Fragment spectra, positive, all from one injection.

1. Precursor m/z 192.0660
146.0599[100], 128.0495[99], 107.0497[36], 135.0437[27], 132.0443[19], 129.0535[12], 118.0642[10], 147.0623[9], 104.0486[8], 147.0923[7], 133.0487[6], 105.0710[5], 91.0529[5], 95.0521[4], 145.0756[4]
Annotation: [M+H]+ of C10H9NO3, probably (2-oxo-2,3-dihydro-1H-indol-3-yl)acetic acid, O=C(O)CC1C(O)=Nc2ccccc21. Likely class: Indoles and derivatives. tR 178 s.
Ranked candidates for C10H9NO3 [M+H]+: (2-oxo-2,3-dihydro-1H-indol-3-yl)acetic acid, O=C(O)CC1C(O)=Nc2ccccc21, p=0.85; not listed, p=0.15

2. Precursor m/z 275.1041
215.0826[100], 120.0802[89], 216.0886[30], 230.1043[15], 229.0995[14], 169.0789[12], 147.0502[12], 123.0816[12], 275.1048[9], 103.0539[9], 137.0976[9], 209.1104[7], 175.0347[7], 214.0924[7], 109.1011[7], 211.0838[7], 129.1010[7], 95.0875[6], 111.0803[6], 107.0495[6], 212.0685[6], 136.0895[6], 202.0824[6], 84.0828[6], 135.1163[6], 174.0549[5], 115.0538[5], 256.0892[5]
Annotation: Ion C14H15N2O4+, likely [M+H]+ of C14H14N2O4; structure open. This scan alone may not settle the call. tR 194 s.

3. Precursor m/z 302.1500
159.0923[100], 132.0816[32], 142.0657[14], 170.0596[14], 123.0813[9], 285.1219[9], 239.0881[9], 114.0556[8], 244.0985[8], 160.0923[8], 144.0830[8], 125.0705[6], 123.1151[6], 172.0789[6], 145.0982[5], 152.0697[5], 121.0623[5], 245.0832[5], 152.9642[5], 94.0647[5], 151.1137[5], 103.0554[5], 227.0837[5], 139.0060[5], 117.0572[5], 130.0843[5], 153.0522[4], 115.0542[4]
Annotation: [M+H]+ of C16H19N3O3; probably trp-pro, NC(Cc1c[nH]c2ccccc12)C(=O)N1CCCC1C(=O)O or a near isomer. Likely class: Carboxylic acids and derivatives. tR 198 s.
Ranked candidates for C16H19N3O3 [M+H]+: trp-pro, NC(Cc1c[nH]c2ccccc12)C(=O)N1CCCC1C(=O)O, p=0.78; not listed, p=0.22

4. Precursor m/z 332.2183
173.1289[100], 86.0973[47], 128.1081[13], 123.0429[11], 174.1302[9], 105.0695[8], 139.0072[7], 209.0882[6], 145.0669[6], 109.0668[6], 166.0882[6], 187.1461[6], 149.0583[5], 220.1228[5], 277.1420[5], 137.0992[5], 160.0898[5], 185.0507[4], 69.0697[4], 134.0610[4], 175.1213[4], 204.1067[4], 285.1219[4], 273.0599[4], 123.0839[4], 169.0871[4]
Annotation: Ion C15H30N3O5+, likely [M+H]+ of C15H29N3O5; structure open. Likely class: Carboxylic acids and derivatives. tR 207 s.
Ranked candidates for C15H29N3O5 [M+H]+: Ser-Ile-Ile, CCC(C)C(NC(=O)C(NC(=O)C(N)CO)C(C)CC)C(=O)O, p=0.15; Ile-Ser-Ile, CCC(C)C(N)C(=O)NC(CO)C(=O)NC(C(=O)O)C(C)CC, p=0.08; Thr-Val-Ile, CCC(C)C(NC(=O)C(NC(=O)C(N)C(C)O)C(C)C)C(=O)O, p=0.07; Ser-Leu-Leu, CC(C)CC(NC(=O)C(CC(C)C)NC(=O)C(N)CO)C(=O)O, p=0.06; Ser-Leu-Ile, CCC(C)C(NC(=O)C(CC(C)C)NC(=O)C(N)CO)C(=O)O, p=0.04; not listed, p=0.60

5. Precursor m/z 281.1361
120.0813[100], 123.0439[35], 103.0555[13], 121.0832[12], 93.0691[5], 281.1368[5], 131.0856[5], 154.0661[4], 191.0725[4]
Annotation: Fragments with one fitting formula: 120.0813 C8H10N+. tR 209 s.

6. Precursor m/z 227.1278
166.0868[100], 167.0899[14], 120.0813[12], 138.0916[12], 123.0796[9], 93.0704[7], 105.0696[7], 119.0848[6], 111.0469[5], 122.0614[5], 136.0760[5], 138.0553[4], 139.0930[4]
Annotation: Fragments with one fitting formula: 120.0813 C8H10N+, 105.0696 C8H9+, 93.0704 C7H9+. tR 214 s.

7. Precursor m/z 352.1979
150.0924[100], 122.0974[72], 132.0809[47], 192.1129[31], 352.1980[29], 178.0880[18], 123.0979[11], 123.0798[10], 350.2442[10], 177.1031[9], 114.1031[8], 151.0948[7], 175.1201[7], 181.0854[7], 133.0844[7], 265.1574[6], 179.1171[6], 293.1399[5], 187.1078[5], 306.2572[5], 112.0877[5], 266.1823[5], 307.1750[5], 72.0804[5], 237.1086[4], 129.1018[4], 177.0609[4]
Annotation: Fragments with one fitting formula: 150.0924 C9H12NO+, 132.0809 C9H10N+, 122.0974 C8H12N+. tR 218 s.

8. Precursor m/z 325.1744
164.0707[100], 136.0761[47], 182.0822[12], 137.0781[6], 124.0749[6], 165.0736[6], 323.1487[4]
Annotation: Ion formula probably C16H25N2O5+. This spectrum alone may not be enough to confirm it. tR 220 s.

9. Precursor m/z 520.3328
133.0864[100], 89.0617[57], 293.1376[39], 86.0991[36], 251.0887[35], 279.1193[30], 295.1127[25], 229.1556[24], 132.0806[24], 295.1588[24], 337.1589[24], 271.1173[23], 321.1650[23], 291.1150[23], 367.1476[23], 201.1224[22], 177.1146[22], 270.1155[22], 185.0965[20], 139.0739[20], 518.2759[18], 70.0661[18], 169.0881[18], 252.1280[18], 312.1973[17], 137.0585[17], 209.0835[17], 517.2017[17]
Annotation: Ion formula probably C22H50NO12+. This scan alone may not settle the call. tR 225 s.

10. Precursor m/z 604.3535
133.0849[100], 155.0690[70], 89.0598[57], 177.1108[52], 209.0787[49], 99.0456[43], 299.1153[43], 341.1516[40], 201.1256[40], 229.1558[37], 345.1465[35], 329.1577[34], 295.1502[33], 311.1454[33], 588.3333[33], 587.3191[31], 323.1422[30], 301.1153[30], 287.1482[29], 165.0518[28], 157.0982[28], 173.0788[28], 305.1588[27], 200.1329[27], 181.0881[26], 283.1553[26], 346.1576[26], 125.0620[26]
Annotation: Composition C26H54NO14+; not identified further. This scan alone may not settle the call. tR 229 s.

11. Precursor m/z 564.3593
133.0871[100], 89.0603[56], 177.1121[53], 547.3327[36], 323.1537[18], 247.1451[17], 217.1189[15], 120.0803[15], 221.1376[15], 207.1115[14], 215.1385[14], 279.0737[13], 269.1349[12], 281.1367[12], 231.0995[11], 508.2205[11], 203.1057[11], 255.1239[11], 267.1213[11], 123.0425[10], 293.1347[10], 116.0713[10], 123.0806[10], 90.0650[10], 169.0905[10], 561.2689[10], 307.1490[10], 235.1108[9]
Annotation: [M+NH4]+ of C24H50O13, probably dodecaethylene glycol, OCCOCCOCCOCCOCCOCCOCCOCCOCCOCCOCCOCCO. Likely class: Organooxygen compounds. tR 230 s.
Ranked candidates for C24H50O13 [M+NH4]+: dodecaethylene glycol, OCCOCCOCCOCCOCCOCCOCCOCCOCCOCCOCCOCCO, p=0.81; not listed, p=0.19

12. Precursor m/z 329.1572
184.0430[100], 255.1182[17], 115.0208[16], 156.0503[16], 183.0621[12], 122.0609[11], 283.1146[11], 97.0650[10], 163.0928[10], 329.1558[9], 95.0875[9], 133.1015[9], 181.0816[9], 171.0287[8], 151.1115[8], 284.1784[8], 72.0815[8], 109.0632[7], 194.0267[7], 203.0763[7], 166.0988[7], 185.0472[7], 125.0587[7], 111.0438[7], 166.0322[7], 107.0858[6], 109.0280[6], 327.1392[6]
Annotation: Precursor loses C2H6O to 283.1146. Fragments with one fitting formula: 133.1015 C10H13+, 122.0609 C7H8NO+, 107.0858 C8H11+, 97.0650 C6H9O+, 72.0815 C4H10N+. tR 231 s.

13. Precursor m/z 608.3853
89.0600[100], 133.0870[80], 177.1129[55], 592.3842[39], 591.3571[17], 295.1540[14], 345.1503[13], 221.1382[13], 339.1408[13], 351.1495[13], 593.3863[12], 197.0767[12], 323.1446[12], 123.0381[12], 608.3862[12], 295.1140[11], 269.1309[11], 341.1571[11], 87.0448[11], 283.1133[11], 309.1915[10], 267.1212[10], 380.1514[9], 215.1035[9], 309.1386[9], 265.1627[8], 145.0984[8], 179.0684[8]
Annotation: [M+NH4]+ of C26H54O14, probably HO-PEG13-OH, OCCOCCOCCOCCOCCOCCOCCOCCOCCOCCOCCOCCOCCO. Likely class: Organooxygen compounds. tR 235 s.
Ranked candidates for C26H54O14 [M+NH4]+: HO-PEG13-OH, OCCOCCOCCOCCOCCOCCOCCOCCOCCOCCOCCOCCOCCO, p=0.85; not listed, p=0.15

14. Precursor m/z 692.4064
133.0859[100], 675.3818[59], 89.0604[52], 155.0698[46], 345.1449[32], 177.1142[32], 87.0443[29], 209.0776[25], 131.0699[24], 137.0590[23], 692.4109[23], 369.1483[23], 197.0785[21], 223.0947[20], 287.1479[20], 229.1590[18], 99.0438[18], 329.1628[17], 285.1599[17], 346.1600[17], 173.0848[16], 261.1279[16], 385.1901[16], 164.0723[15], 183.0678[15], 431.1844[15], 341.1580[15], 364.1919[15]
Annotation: Ion C30H62NO16+, likely [M+NH4]+ of C30H58O16; structure open. This scan alone may not settle the call. tR 238 s.
Ranked candidates for C30H58O16 [M+NH4]+: OCCOCCOCCOCCOCCOCCOC1COC2C(OCCOCCOCCOCCOCCOCCO)COC12 (in silico), p=0.07; O=C(O)CCCCC(=O)OCCOCCOCCOCCOCCOCCOCCOCCOCCOCCOCCOCCO, p=0.03; O=C(CCCCC(=O)OCCOCCOCCOCCOCCOCCO)OCCOCCOCCOCCOCCOCCO (in silico), p=0.03; not listed, p=0.87

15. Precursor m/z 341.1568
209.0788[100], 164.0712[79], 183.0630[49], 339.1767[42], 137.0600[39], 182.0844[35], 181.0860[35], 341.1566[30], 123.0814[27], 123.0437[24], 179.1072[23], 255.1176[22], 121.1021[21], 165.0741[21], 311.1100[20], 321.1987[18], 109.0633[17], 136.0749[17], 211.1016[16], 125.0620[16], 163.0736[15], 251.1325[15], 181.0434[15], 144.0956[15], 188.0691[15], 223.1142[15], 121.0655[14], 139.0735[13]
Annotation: Ion formula probably C15H26NaO7+. This spectrum alone may not be enough to confirm it. tR 239 s.

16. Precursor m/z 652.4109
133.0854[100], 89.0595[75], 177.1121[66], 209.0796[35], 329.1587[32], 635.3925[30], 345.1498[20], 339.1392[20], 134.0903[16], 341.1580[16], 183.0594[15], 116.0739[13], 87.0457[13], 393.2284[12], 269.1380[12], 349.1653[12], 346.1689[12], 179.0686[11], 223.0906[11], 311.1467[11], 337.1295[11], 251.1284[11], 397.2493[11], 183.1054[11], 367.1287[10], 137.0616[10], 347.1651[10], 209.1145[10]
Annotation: [M+NH4]+ of C28H58O15, probably HO-PEG14-OH, OCCOCCOCCOCCOCCOCCOCCOCCOCCOCCOCCOCCOCCOCCO. Likely class: Organooxygen compounds. tR 240 s.
Ranked candidates for C28H58O15 [M+NH4]+: HO-PEG14-OH, OCCOCCOCCOCCOCCOCCOCCOCCOCCOCCOCCOCCOCCOCCO, p=0.85; not listed, p=0.15

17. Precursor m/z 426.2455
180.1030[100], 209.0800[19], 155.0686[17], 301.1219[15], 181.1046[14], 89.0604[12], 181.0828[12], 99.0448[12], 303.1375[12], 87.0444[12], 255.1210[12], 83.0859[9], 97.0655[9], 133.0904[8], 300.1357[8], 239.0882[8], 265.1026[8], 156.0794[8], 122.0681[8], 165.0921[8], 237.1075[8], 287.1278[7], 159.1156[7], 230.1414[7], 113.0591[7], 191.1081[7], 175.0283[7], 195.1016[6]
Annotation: Fragments with one fitting formula: 99.0448 C5H7O2+, 97.0655 C6H9O+, 89.0604 C4H9O2+, 87.0444 C4H7O2+, 83.0859 C6H11+. tR 253 s.

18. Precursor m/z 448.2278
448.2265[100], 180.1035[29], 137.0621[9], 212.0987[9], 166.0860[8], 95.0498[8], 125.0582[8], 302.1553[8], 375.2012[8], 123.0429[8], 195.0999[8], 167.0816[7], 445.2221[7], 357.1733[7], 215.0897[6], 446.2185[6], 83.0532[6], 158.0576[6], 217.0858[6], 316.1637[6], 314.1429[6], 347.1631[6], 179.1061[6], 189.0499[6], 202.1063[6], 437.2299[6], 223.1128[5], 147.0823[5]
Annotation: Fragments with one fitting formula: 95.0498 C6H7O+. tR 253 s.

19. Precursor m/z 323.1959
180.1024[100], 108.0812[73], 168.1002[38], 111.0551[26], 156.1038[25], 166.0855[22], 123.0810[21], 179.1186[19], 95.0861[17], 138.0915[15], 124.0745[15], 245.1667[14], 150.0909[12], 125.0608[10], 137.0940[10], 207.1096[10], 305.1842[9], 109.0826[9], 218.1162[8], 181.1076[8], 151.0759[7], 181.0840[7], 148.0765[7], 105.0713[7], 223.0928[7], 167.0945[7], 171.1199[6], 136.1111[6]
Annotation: Ion formula probably C17H27N2O4+. tR 255 s.

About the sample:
Study organism: Homo sapiens
MS platform: maXis
Study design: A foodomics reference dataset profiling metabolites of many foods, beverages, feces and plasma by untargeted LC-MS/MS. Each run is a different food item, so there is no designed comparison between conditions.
Extract: ethanol
Method: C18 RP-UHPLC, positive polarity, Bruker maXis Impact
Dataset: CIAO C18-LC-MS/MS Positive Polarity
